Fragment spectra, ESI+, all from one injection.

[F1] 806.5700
intense (>20%): m/z 184.073 [C5H15NO4P+]; 146.982
moderate (5-20%): m/z 622.489; 600.507; 623.493
faint (<5%): m/z 125.000 [C2H6O4P+]; 601.511; 746.481; 621.486
-> C46H81NO8P+; most likely C46H80NO8P as [M+H]+. No structure assigned. Class: Glycerophospholipids. Confidence 0.89. Observed at 1068 s.

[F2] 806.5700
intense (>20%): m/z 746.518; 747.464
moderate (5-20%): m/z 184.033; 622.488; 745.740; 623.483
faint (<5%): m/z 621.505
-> Ion formula probably C46H81NO8P+. A better scan would help confirm this. Observed at 1068 s.

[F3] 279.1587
intense (>20%): m/z 149.023 [C8H5O3+]
faint (<5%): m/z 145.125; 262.179
-> C16H23O4+; most likely C16H22O4 as [M+H]+. No structure assigned. Class: Benzene and substituted derivatives. Confidence 0.70. Observed at 1072 s.
Structure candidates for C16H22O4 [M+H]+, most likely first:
- Dibutyl phthalate, CCCCOC(=O)c1ccccc1C(=O)OCCCC: 29%
- Diisobutyl phthalate, CC(C)COC(=O)c1ccccc1C(=O)OCC(C)C: 9%
- Octyl hydrogen phthalate, CCCCCCCCOC(=O)c1ccccc1C(=O)O: 6%
- other: 56%

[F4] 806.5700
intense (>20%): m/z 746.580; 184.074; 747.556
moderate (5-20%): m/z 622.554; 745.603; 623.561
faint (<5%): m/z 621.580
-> Ion formula probably C46H81NO8P+. A better scan would help confirm this. Observed at 1077 s.

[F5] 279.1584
intense (>20%): m/z 149.023 [C8H5O3+]
faint (<5%): m/z 262.180
-> C16H23O4+; most likely C16H22O4 as [M+H]+. No structure assigned. Class: Benzene and substituted derivatives. Confidence 0.77. Observed at 1090 s.
Structure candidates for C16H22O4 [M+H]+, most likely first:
- Dibutyl phthalate, CCCCOC(=O)c1ccccc1C(=O)OCCCC: 27%
- Diisobutyl phthalate, CC(C)COC(=O)c1ccccc1C(=O)OCC(C)C: 7%
- Octyl hydrogen phthalate, CCCCCCCCOC(=O)c1ccccc1C(=O)O: 7%
- other: 59%

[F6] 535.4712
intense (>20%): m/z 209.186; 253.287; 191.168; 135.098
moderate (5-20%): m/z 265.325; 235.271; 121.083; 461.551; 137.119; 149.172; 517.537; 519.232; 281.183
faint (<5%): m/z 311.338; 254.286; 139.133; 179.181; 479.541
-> Composition C34H63O4+; not identified further. A better scan would help confirm this. Observed at 1094 s.

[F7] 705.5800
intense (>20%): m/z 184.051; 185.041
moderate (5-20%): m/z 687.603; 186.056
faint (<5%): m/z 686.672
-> Ion formula probably C40H82O7P+. A better scan would help confirm this. Observed at 1098 s.

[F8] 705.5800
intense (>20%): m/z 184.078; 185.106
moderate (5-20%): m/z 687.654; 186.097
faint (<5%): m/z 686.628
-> Ion formula probably C40H82O7P+. A better scan would help confirm this. Some main peaks are unassigned, so the spectrum may be mixed. Observed at 1106 s.

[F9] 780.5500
intense (>20%): m/z 597.486; 721.478 [C39H71NaO8P+ (loss of C3H9N)]; 146.982 [C2H5NaO4P+]; 780.552 [C42H80NNaO8P+ (precursor)]; 575.503
-> C42H80NNaO8P+; most likely C42H80NO8P as [M+Na]+. No structure assigned. Class: Glycerophospholipids. Confidence 0.82. Observed at 1142 s.

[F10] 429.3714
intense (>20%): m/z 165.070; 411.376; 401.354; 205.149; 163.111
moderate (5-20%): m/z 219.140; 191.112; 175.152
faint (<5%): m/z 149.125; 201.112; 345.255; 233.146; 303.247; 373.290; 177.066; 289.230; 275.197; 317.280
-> Ion formula probably C29H49O2+. Observed at 1144 s.

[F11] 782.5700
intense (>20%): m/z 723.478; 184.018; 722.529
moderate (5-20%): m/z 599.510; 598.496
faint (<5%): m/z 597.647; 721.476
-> Ion formula probably C44H81NO8P+. A better scan would help confirm this. Observed at 1147 s.

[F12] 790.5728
intense (>20%): m/z 184.000 [C3H7NO6P+]; 605.515
moderate (5-20%): m/z 550.290 [C29H45NO7P+]; 649.522; 648.541
faint (<5%): m/z 746.471; 747.589; 731.521; 606.117
-> Ion formula probably C46H81NO7P+. A better scan would help confirm this. Confidence 0.72. Observed at 1164 s.

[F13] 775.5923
intense (>20%): m/z 146.982; 592.529 [C37H70NO4+]; 570.547 [C35H72NO4+]
moderate (5-20%): m/z 716.522 [C39H75NO8P+ (loss of C3H9N)]; 474.297 [C24H45NO6P+]; 775.595 [C42H84N2O8P+ (precursor)]
faint (<5%): m/z 184.073 [C5H15NO4P+]; 272.297; 225.222; 591.522; 427.222
-> Ion formula probably C42H84N2O8P+. A better scan would help confirm this. Confidence 0.76. Observed at 1170 s.

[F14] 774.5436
intense (>20%): m/z 390.234; 385.238 [C24H33O4+]
moderate (5-20%): m/z 756.515
faint (<5%): m/z 633.488; 184.030; 520.309
-> Ion formula probably C45H77NO7P+. A better scan would help confirm this. Confidence 0.78. Observed at 1195 s.

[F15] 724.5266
intense (>20%): m/z 364.237; 361.254 [C26H33O+]
moderate (5-20%): m/z 706.537
faint (<5%): m/z 583.472; 266.254
-> Ion formula probably C41H75NO7P+. Class: Glycerophospholipids. A better scan would help confirm this. Confidence 0.82. Observed at 1212 s.

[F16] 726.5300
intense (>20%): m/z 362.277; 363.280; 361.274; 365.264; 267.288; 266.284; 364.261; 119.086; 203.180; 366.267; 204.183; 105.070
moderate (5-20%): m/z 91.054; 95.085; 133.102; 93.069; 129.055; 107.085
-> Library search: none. No formula scored well. Fragments with one fitting formula: 133.102 C10H13+, 129.055 C6H9O3+, 119.086 C9H11+, 107.085 C8H11+, 105.070 C8H9+, 95.085 C7H11+, 93.069 C7H9+, 91.054 C7H7+. Possible markers: 91.054 (benzyl or tropylium). Observed at 1214 s.

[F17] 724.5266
intense (>20%): m/z 364.248 [C21H34NO4+]; 361.250 [C19H38O4P+]
moderate (5-20%): m/z 706.535
faint (<5%): m/z 583.500; 266.274
-> C41H75NO7P+; most likely C41H74NO7P as [M+H]+. No structure assigned. Class: Glycerophospholipids. A better scan would help confirm this. Confidence 0.79. Observed at 1220 s.

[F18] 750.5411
intense (>20%): m/z 390.276 [C20H41NO4P+]; 364.274; 361.265; 387.308
moderate (5-20%): m/z 732.565; 609.529
-> Probably PE O-38:6, C43H76NO7P, as [M+H]+. Confidence 0.74. Observed at 1221 s.

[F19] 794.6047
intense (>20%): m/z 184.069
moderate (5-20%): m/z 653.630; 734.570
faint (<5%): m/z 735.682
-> Composition C46H85NO7P+; not identified further. Observed at 1255 s.

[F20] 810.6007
intense (>20%): m/z 750.559 [C44H79O7P+•]; 751.510; 184.037 [C4H11NO5P+]
moderate (5-20%): m/z 626.519; 749.673; 627.531
faint (<5%): m/z 625.589 [C43H77O2+]
-> C46H85NO8P+; most likely C46H84NO8P as [M+H]+. No structure assigned. Class: Glycerophospholipids. Confidence 0.72. Observed at 1261 s.

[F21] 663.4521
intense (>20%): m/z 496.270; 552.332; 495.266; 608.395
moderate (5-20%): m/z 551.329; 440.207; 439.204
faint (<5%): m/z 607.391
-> [M+H]+ of C42H63O4P, probably Tris(2,4-di-tert-butylphenyl)phosphate, CC(C)(C)c1ccc(OP(=O)(Oc2ccc(C(C)(C)C)cc2C(C)(C)C)Oc2ccc(C(C)(C)C)cc2C(C)(C)C)c(C(C)(C)C)c1. Observed at 1271 s.

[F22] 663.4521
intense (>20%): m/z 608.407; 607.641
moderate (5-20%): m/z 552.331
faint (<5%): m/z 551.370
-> Composition C42H64O4P+; not identified further. A better scan would help confirm this. Some main peaks are unassigned, so the spectrum may be mixed. Observed at 1271 s.

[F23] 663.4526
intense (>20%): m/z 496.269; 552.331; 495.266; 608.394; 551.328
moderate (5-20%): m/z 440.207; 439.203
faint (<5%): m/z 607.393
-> [M+H]+ of C42H63O4P, probably Tris(2,4-di-tert-butylphenyl)phosphate, CC(C)(C)c1ccc(OP(=O)(Oc2ccc(C(C)(C)C)cc2C(C)(C)C)Oc2ccc(C(C)(C)C)cc2C(C)(C)C)c(C(C)(C)C)c1. Observed at 1280 s.

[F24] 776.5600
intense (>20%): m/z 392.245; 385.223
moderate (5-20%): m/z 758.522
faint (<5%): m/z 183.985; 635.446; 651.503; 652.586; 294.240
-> Composition C45H79NO7P+; not identified further. A better scan would help confirm this. Observed at 1291 s.

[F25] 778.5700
intense (>20%): m/z 386.277; 387.280; 389.305 [C25H41O3+]; 385.273 [C25H37O3+]; 393.295; 294.316 [C20H40N+]; 184.073 [C5H15NO4P+]
moderate (5-20%): m/z 93.070 [C7H9+]; 392.293 [C20H43NO4P+]; 295.318; 91.054 [C7H7+]; 95.085 [C7H11+]; 119.085 [C9H11+]; 107.085 [C8H11+]; 105.070 [C8H9+]; 394.299; 390.276 [C20H41NO4P+]; 133.101 [C10H13+]
-> Ion formula probably C45H81NO7P+. A better scan would help confirm this. Confidence 0.71. Observed at 1294 s.

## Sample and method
Organism: Homo sapiens
Mass spectrometer: LTQ Velos ETD
Sample: method: LC-MS/MS lipidomics, positive mode; material: blood plasma; clinical group: undiagnosed disease network participant (proband or relative)
Title: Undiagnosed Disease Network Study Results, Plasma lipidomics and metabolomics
